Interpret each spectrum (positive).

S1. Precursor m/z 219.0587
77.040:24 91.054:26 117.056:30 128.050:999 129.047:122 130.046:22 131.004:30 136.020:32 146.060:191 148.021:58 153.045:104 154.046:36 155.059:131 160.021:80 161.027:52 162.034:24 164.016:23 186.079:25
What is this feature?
Main product ions: 146.060 C9H8NO+, 128.050 C9H6N+. Best ion formula, uncertain: C11H11N2OS+. Elutes at 4.5 min.
Ranked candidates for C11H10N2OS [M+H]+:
10% 2-quinolin-2-ylsulfanylacetamide, NC(=O)CSc1ccc2ccccc2n1
8% 3-(Isothiocyanatomethyl)-1-methoxy-1H-indole, COn1cc(CN=C=S)c2ccccc21
82% other

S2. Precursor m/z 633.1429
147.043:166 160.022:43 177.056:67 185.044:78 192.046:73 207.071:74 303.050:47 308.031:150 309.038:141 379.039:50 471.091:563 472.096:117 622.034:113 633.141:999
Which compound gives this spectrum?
Losses from the precursor: C12H20O10 to 309.038. Assigned ions: 471.091 C23H19O11+, 185.044 C8H9O5+, 147.043 C9H7O2+. [M+Na]+ of C27H30O16; probably kaempferol 3,7-di-O-glucoside, O=c1c(OC2OC(CO)C(O)C(O)C2O)c(-c2ccc(O)cc2)oc2cc(OC3OC(CO)C(O)C(O)C3O)cc(O)c12 or a near isomer. Likely class: Flavonoids. Elutes at 3.7 min.
Ranked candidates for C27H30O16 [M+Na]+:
14% kaempferol 3,7-di-O-glucoside, O=c1c(OC2OC(CO)C(O)C(O)C2O)c(-c2ccc(O)cc2)oc2cc(OC3OC(CO)C(O)C(O)C3O)cc(O)c12
5% Kaempferol 3,4'-diglucoside, O=c1c(OC2OC(CO)C(O)C(O)C2O)c(-c2ccc(OC3OC(CO)C(O)C(O)C3O)cc2)oc2cc(O)cc(O)c12
81% other

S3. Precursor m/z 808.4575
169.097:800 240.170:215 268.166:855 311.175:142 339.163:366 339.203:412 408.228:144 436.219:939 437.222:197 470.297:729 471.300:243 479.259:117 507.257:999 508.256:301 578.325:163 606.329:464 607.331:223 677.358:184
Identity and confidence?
By mass alone: 169.097 C8H13N2O2+. Elutes at 4.5 min.

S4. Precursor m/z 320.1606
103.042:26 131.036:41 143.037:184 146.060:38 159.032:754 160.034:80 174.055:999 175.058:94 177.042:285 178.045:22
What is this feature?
Best ion formula, uncertain: C16H22N3O4+. This ion alone may not settle the call. Elutes at 3.7 min.

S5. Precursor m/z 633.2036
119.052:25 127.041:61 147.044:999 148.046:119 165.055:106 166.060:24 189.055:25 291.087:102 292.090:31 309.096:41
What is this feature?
Best ion formula, uncertain: C27H37O17+. Elutes at 3.7 min.

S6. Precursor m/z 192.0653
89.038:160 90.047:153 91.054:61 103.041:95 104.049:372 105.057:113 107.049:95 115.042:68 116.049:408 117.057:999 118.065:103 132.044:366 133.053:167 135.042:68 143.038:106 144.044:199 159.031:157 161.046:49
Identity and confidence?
Losses from the precursor: C2H4O2 to 132.044, C2H2O3 to 118.065. Fragments: 144.044 C9H6NO+, 132.044 C8H6NO+, 118.065 C8H8N+, 116.049 C8H6N+, 104.049 C7H6N+, 89.038 C7H5+. [M+H]+ of C10H9NO3; best candidate, uncertain: 1-Methoxyindole-3-carboxylic acid, COn1cc(C(=O)O)c2ccccc21. Likely class: Indoles and derivatives. Elutes at 4.1 min.
Ranked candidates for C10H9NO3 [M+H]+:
64% 1-Methoxyindole-3-carboxylic acid, COn1cc(C(=O)O)c2ccccc21
36% other

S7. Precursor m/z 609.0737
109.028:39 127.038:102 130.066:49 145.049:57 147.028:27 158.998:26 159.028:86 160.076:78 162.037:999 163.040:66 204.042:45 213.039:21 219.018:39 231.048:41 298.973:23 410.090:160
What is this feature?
By mass alone: 145.049 C6H9O4+, 127.038 C6H7O3+. Elutes at 3.6 min.

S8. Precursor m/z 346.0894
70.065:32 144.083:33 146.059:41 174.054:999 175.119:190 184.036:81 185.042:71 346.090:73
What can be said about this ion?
Candidate ion formulas, none certain: C15H17NNaO7+, score 0.13. Elutes at 3.3 min.

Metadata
Source given for the study: food metagenome
MS platform: maXis
Preparation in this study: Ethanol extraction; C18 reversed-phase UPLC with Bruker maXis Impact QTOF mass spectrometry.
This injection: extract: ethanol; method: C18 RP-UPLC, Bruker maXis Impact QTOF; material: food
Project: ONR - Human Diet - QTOF
MassIVE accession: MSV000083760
